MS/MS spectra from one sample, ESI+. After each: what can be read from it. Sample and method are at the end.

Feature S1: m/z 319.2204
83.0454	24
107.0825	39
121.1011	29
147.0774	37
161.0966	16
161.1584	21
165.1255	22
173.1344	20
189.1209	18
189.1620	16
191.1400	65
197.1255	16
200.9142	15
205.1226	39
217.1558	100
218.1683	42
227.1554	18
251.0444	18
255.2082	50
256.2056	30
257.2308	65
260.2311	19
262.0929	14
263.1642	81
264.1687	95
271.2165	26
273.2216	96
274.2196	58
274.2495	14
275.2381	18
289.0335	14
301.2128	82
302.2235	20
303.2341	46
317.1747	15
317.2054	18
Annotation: Tentative composition C20H29O3+. The selected precursor is its M+2 isotope peak. It comes off at 6.1 min.

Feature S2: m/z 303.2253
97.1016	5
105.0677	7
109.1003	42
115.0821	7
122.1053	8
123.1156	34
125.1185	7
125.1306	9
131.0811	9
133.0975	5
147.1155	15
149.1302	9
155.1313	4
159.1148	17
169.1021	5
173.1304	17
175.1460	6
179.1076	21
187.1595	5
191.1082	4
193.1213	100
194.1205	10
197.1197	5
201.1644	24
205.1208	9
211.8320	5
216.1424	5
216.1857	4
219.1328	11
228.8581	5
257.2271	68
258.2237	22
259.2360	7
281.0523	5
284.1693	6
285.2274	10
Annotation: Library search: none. Formula: undetermined. Fragments with one fitting formula: 125.1306 C9H17+, 97.1016 C7H13+. It comes off at 6.2 min.

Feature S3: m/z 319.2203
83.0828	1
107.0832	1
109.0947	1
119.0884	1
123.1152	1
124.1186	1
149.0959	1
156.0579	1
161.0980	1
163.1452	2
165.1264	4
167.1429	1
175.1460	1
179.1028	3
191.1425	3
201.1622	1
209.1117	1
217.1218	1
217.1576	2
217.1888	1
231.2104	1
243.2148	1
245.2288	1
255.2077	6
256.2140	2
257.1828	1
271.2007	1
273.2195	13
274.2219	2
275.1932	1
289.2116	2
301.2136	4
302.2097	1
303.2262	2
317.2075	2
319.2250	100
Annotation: Tentative composition C20H29O3+. The selected precursor is its M+2 isotope peak. It comes off at 5.9 min.

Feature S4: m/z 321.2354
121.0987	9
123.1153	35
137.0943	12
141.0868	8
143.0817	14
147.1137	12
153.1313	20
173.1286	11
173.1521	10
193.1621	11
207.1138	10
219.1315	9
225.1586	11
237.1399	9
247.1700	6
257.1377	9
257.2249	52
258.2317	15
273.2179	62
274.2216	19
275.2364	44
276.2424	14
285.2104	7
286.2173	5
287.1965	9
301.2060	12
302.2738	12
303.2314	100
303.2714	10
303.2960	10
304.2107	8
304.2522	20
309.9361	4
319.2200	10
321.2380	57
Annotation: Tentative composition C20H31O3+. The selected precursor is its M+2 isotope peak. It comes off at 6.2 min.

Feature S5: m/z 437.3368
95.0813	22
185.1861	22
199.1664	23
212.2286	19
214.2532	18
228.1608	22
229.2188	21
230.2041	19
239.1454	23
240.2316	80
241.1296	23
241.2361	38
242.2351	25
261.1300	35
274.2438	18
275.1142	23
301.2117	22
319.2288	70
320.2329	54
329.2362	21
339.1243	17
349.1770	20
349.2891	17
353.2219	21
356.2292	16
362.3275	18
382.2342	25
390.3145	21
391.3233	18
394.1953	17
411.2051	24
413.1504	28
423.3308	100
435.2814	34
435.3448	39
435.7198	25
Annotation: Tentative composition C30H45O2+. This scan alone may not settle the call. Some main peaks are unassigned, so the spectrum may be mixed. It comes off at 5.9 min.

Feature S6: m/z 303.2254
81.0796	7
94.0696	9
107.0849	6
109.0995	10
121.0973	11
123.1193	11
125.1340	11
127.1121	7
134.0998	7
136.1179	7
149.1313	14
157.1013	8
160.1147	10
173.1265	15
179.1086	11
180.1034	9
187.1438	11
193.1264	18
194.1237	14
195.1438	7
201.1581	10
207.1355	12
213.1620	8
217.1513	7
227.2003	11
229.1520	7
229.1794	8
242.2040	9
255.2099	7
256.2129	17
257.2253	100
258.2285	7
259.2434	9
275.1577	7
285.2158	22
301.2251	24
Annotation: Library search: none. Formula: undetermined. Neutral losses: H2O to 285.2158. It comes off at 6.1 min.

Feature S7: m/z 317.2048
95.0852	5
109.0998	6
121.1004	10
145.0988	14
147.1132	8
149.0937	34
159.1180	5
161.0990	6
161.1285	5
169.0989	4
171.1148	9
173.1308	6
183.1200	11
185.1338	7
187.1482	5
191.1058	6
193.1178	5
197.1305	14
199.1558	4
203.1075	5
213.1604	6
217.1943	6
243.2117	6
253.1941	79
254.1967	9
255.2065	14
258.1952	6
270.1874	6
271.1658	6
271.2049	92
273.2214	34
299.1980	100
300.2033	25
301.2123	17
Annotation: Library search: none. Tentative formulas, best first: C18H30NaO3+ (score 0.23, explains 90%). It comes off at 5.8 min.

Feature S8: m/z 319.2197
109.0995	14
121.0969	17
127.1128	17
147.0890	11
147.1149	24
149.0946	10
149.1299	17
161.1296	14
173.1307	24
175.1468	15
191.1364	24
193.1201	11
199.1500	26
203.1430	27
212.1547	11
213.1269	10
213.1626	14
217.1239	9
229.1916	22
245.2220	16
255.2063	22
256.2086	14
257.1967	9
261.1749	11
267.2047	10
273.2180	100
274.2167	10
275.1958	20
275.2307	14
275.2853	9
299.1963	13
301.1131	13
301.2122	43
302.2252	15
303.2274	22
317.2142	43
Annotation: Tentative composition C20H29O3+. The selected precursor is its M+2 isotope peak. It comes off at 5.7 min.

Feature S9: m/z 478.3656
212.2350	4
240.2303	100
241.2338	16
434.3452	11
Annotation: Tentative composition C32H48NO2+. This ion alone may not settle the call. It comes off at 6.0 min.

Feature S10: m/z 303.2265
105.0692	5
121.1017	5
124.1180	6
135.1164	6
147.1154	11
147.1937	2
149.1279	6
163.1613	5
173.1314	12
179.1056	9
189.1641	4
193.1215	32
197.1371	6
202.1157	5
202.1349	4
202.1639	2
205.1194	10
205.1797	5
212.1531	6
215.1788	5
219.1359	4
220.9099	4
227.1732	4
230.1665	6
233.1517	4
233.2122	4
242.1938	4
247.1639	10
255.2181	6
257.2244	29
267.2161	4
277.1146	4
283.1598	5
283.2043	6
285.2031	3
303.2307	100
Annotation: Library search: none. Tentative formulas, best first: C15H31N2O4+ (score 0.76, explains 70%). Top candidate: [M+H]+ of C15H30N2O4. If C15H31N2O4+: peaks explained: 257.2244 C14H29N2O2+, 247.1639 C11H23N2O4+, 205.1194 C8H17N2O4+, 193.1215 C12H17O2+, 173.1314 C13H17+, 147.1154 C11H15+. Neutral losses: C4H8 to 247.1639. It comes off at 6.1 min.

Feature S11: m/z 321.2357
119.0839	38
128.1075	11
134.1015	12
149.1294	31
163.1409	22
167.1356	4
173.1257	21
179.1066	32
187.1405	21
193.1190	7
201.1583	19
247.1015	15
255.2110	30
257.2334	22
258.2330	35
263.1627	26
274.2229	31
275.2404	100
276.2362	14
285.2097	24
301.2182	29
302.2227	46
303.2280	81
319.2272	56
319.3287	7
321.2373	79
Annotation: Tentative composition C20H31O3+. The selected precursor is its M+2 isotope peak. It comes off at 6.2 min.

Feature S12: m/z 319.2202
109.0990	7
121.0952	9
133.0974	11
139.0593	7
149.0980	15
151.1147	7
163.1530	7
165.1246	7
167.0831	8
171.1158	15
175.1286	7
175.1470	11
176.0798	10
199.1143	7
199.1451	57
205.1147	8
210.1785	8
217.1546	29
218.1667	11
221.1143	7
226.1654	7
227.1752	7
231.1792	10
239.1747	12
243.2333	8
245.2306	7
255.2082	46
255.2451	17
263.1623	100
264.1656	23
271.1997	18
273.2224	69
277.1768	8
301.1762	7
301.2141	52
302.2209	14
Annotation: Tentative composition C20H29O3+. The selected precursor is its M+2 isotope peak. It comes off at 6.0 min.

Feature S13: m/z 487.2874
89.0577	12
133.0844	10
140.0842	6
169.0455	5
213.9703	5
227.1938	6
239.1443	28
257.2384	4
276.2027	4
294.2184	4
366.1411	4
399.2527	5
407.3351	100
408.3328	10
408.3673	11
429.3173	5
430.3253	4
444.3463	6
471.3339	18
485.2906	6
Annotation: Tentatively C12-alkyl-5-ethoxy-sulfate, CCCCCCCCCCCCOCCOCCOCCOCCOCCOS(=O)(=O)O or a related isomer (C22H46O9S, [M+H]+). This scan alone may not settle the call. It comes off at 6.2 min.
Ranked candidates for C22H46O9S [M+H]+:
0.55 C12-alkyl-5-ethoxy-sulfate, CCCCCCCCCCCCOCCOCCOCCOCCOCCOS(=O)(=O)O
0.45 something else

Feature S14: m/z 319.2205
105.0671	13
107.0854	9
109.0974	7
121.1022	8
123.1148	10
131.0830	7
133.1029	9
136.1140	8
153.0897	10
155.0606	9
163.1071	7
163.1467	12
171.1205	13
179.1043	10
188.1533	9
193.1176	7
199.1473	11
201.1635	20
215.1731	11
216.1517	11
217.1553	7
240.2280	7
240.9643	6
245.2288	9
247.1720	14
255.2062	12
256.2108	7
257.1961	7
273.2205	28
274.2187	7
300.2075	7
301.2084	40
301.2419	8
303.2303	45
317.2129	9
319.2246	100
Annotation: Tentative composition C20H29O3+. The selected precursor is its M+2 isotope peak. It comes off at 5.9 min.

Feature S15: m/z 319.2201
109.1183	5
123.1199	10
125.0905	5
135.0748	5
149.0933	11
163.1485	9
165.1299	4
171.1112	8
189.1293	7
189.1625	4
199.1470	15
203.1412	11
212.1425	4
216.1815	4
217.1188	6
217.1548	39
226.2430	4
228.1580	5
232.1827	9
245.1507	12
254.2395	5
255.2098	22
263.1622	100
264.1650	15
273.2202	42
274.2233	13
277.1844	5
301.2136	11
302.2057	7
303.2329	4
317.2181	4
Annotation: Tentative composition C20H29O3+. The selected precursor is its M+2 isotope peak. It comes off at 6.0 min.

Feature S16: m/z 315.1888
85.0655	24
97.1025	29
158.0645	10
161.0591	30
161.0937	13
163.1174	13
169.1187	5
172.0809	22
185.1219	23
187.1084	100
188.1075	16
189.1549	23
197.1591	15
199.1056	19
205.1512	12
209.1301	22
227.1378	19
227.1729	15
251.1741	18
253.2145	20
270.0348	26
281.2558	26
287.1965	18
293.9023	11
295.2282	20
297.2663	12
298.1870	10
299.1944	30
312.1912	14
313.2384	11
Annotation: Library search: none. Formula: undetermined. Neutral losses: CH2O2 + H2O to 251.1741. Fragments with one fitting formula: 97.1025 C7H13+. It comes off at 5.7 min.

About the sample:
Organism or sample type: Homo sapiens
Mass spectrometer: maXis
Preparation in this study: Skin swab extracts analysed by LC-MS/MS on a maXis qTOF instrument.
This injection: material: skin swab extract
Project: skin swabs
MassIVE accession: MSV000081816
